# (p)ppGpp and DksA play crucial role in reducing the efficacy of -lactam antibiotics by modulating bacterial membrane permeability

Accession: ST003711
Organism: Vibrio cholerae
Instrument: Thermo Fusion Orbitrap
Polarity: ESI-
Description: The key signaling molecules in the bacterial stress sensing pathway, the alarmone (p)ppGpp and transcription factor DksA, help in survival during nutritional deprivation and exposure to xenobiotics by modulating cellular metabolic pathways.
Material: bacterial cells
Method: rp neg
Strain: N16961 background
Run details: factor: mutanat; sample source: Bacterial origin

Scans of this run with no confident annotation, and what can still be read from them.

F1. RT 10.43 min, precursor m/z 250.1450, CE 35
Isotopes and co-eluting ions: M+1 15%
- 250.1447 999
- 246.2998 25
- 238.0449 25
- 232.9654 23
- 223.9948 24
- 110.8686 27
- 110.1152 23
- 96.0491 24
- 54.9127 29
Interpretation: Ion formula probably C14H20NO3-. This scan alone may not settle the call.

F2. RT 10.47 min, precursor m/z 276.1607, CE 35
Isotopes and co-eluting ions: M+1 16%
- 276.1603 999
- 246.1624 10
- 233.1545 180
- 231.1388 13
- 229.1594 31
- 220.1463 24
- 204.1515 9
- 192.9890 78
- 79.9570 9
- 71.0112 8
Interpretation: [M-H]- of C16H23NO3, probably 2,6-ditert-butyl-4-[(E)-2-nitroethenyl]phenol, CC(C)(C)c1cc(C=C[N+](=O)[O-])cc(C(C)(C)C)c1O.
Possible structures for C16H23NO3 [M-H]- (probability): 2,6-ditert-butyl-4-[(E)-2-nitroethenyl]phenol, CC(C)(C)c1cc(C=C[N+](=O)[O-])cc(C(C)(C)C)c1O, p=72% | other, p=28%
Fragment ions: 220.1463 = C14H20O2-• | 231.1388 = C15H19O2- (CH3NO lost) | 233.1545 = C15H21O2- (HNCO lost) | 276.1603 = C16H22NO3- (precursor)

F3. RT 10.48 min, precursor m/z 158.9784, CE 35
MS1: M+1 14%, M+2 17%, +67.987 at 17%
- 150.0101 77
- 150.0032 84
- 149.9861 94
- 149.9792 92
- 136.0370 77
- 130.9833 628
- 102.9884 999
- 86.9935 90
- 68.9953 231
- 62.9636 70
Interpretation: Likely magnesium adduct ion: MgC3H3O6-.

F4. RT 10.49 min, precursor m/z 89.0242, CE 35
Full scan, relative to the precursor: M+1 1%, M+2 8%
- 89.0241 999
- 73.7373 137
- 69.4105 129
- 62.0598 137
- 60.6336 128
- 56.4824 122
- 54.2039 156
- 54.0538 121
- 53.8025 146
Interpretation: Ion formula probably C3H5O3-. May be an in-source fragment. Some main peaks are unassigned, so the spectrum may be mixed.

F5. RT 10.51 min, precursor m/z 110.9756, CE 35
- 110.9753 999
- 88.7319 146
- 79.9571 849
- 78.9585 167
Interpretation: Likely magnesium adduct ion: MgC3H3OS-.

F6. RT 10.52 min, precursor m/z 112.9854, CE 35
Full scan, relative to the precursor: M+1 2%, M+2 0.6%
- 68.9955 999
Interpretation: [M-H]- of C2HF3O2, probably Trifluoroacetic acid, O=C(O)C(F)(F)F. Class: Carboxylic acids and derivatives. This scan alone may not settle the call.
Possible structures for C2HF3O2 [M-H]- (probability): Trifluoroacetic acid, O=C(O)C(F)(F)F, p=77% | other, p=23%
Fragment ions: 68.9955 = CF3- (CO2 lost)

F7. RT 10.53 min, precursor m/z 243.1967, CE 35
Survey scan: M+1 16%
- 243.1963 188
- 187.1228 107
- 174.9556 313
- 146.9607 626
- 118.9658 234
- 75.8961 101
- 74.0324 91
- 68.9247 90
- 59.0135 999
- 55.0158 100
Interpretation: Likely formula C14H28O3 ([M-H]-, ion C14H27O3-). Some main peaks are unassigned, so the spectrum may be mixed.

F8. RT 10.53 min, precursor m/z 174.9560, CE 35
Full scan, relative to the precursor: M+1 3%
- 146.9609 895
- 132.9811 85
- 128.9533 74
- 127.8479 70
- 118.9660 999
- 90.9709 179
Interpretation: Likely calcium adduct ion: CaC3H3O6-.

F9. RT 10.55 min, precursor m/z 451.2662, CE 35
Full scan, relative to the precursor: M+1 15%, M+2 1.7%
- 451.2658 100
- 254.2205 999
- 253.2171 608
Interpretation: Composition C21H41NO7P-; not identified further. What was isolated is the M+1 isotope of that ion.

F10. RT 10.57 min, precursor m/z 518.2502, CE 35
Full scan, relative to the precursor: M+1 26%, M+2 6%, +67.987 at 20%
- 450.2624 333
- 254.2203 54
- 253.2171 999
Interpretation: A weak lead: LPE 16:1, C21H42NO7P, [M-H+HCOONa]-. This ion alone may not settle the call.
Fragment ions: 253.2171 = C16H29O2- | 450.2624 = C21H41NO7P- (CHNaO2 lost)

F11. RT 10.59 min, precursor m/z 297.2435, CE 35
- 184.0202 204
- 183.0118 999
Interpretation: Likely formula C18H34O3 ([M-H]-, ion C18H33O3-). The spectrum may be mixed.

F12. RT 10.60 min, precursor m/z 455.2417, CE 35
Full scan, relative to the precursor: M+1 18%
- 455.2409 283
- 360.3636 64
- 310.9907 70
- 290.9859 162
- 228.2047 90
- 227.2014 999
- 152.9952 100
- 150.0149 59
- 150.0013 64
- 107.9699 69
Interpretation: Likely the lipid LPG 14:0 (C20H41O9P, [M-H]-). This scan alone may not settle the call.
Fragment ions: 152.9952 = C3H6O5P- | 227.2014 = C14H27O2- | 455.2409 = C20H40O9P- (precursor)

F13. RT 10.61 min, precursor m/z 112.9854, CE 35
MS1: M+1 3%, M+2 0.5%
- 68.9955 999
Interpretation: [M-H]- of C2HF3O2, probably Trifluoroacetic acid, O=C(O)C(F)(F)F. This scan alone may not settle the call.
Possible structures for C2HF3O2 [M-H]- (probability): Trifluoroacetic acid, O=C(O)C(F)(F)F, p=77% | other, p=23%
Fragment ions: 68.9955 = CF3- (CO2 lost)

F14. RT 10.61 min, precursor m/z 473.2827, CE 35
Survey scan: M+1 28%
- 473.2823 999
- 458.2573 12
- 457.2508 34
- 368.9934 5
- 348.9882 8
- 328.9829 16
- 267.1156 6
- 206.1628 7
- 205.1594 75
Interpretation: Likely formula C28H43O4P ([M-H]-, ion C28H42O4P-). This scan alone may not settle the call.
Possible structures for C28H43O4P [M-H]- (probability): bis(2,4-ditert-butylphenyl) hydrogen phosphate, CC(C)(C)c1ccc(OP(=O)(O)Oc2ccc(C(C)(C)C)cc2C(C)(C)C)c(C(C)(C)C)c1, p=39% | bis(3,5-ditert-butyl-4-hydroxyphenyl)phosphinic acid, CC(C)(C)c1cc(P(=O)(O)c2cc(C(C)(C)C)c(O)c(C(C)(C)C)c2)cc(C(C)(C)C)c1O, p=10% | bis(3,5-ditert-butylphenyl) hydrogen phosphate, CC(C)(C)c1cc(OP(=O)(O)Oc2cc(C(C)(C)C)cc(C(C)(C)C)c2)cc(C(C)(C)C)c1, p=4% | other, p=47%
Fragment ions: 205.1594 = C14H21O- | 267.1156 = C14H20O3P- | 457.2508 = C27H38O4P- (CH4 lost) | 458.2573 = C27H39O4P-• | 473.2823 = C28H42O4P- (precursor)

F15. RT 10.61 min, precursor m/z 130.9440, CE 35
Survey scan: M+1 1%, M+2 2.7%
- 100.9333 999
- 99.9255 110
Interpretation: Reads as inorganic or metal-containing ion.

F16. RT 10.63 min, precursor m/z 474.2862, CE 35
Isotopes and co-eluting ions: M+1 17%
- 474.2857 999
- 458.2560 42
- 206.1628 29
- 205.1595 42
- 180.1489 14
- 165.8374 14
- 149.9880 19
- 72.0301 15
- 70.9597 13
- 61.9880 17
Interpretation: Composition C28H42O4P-; not identified further. What was isolated is the M+1 isotope of that ion.

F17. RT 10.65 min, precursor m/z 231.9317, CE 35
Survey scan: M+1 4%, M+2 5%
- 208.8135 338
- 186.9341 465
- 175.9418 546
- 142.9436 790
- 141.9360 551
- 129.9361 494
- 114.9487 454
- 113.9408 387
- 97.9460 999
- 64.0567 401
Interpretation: Reads as inorganic or metal-containing ion.

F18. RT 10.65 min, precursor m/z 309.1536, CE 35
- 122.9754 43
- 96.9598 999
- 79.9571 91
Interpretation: Likely copper adduct ion: CuC17H28N-. The spectrum may be mixed.

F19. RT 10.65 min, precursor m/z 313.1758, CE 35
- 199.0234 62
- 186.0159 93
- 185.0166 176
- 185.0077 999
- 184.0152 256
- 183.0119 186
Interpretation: Ion formula probably C17H27O3S-. What was isolated is the M+2 isotope of that ion. The spectrum may be mixed.

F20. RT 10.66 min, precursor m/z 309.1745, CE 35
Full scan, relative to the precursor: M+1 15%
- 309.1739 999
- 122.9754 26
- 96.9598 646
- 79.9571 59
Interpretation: Likely C12-ae1s (tentative), CCCCCCCCCCCCOCCOS(=O)(=O)O or a close isomer (C14H30O5S, [M-H]-).
Possible structures for C14H30O5S [M-H]- (probability): C12-ae1s (tentative), CCCCCCCCCCCCOCCOS(=O)(=O)O, p=81% | other, p=19%
Fragment ions: 96.9598 = HO4S- | 122.9754 = C2H3O4S- (C12H26O lost) | 309.1739 = C14H29O5S- (precursor)

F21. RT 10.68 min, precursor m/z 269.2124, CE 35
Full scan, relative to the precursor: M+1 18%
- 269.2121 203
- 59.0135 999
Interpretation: Composition C16H29O3-; not identified further. This scan alone may not settle the call.
Fragment ions: 59.0135 = C2H3O2- | 269.2121 = C16H29O3- (precursor)

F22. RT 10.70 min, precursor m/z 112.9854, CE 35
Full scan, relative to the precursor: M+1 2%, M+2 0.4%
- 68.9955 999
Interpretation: [M-H]- of C2HF3O2, probably Trifluoroacetic acid, O=C(O)C(F)(F)F. Class: Carboxylic acids and derivatives.
Possible structures for C2HF3O2 [M-H]- (probability): Trifluoroacetic acid, O=C(O)C(F)(F)F, p=81% | other, p=19%
Fragment ions: 68.9955 = CF3- (CO2 lost)

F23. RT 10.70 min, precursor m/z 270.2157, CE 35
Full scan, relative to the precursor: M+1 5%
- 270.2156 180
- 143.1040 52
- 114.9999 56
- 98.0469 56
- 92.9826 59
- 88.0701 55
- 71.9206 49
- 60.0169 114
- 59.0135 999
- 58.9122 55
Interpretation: Composition C16H29O3-; not identified further. What was isolated is the M+1 isotope of that ion.

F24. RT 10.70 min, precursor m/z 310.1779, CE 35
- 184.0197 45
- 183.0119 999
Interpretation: Ion formula probably C14H29O5S-. What was isolated is the M+1 isotope of that ion.

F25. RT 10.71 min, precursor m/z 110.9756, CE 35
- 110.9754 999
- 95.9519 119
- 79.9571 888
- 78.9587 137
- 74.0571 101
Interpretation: Likely magnesium adduct ion: MgC3H3OS-.

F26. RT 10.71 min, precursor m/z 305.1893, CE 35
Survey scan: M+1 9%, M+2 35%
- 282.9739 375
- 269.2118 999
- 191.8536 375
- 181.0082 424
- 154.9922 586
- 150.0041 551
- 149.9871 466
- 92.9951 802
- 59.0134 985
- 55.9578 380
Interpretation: Ion formula probably C16H30ClO3-. This ion alone may not settle the call. Some main peaks are unassigned, so the spectrum may be mixed.

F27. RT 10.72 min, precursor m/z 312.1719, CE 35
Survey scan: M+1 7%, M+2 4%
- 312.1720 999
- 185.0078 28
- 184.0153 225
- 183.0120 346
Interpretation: Likely formula C17H28O3S ([M-H]-, ion C17H27O3S-). What was isolated is the M+1 isotope of that ion.

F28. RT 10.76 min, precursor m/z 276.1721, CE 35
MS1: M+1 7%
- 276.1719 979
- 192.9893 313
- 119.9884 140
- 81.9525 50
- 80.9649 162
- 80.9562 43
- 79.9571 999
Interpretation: Tentatively tetradec-1-ene-1-sulfonic acid, CCCCCCCCCCCCC=CS(=O)(=O)O or a related isomer (C14H28O3S, [M-H]-). What was isolated is the M+1 isotope of that ion.

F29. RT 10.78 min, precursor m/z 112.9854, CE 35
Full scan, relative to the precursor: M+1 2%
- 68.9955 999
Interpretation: [M-H]- of C2HF3O2, probably Trifluoroacetic acid, O=C(O)C(F)(F)F. This scan alone may not settle the call.
Possible structures for C2HF3O2 [M-H]- (probability): Trifluoroacetic acid, O=C(O)C(F)(F)F, p=77% | other, p=23%
Fragment ions: 68.9955 = CF3- (CO2 lost)

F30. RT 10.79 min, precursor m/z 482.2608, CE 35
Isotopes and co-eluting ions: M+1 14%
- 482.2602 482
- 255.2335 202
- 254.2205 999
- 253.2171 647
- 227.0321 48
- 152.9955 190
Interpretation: Composition C22H42O9P-; not identified further. What was isolated is the M+1 isotope of that ion.

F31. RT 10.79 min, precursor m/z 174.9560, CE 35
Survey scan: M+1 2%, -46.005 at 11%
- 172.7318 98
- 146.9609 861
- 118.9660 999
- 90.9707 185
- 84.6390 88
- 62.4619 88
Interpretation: Likely calcium adduct ion: CaC3H3O6-.

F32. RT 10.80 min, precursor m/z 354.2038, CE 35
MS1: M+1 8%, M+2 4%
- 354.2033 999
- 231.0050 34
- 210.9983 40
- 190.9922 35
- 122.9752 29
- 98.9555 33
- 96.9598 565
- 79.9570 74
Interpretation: Likely formula C16H34O6S ([M-H]-, ion C16H33O6S-). Class: Organic sulfuric acids and derivatives. What was isolated is the M+1 isotope of that ion.

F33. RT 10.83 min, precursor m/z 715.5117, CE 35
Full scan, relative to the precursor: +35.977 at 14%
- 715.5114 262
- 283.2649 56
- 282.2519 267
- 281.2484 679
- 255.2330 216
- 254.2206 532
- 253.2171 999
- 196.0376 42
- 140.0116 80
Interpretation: [M-H]- of PE 34:2, C39H74NO8P. What was isolated is the M+1 isotope of that ion.

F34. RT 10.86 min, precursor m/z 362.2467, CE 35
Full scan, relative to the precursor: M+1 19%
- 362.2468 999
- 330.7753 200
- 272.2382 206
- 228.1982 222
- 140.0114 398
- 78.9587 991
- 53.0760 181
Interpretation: Composition C18H37NO4P-; not identified further. This scan alone may not settle the call.
Fragment ions: 78.9587 = O3P- | 140.0114 = C2H7NO4P- | 362.2468 = C18H37NO4P- (precursor)
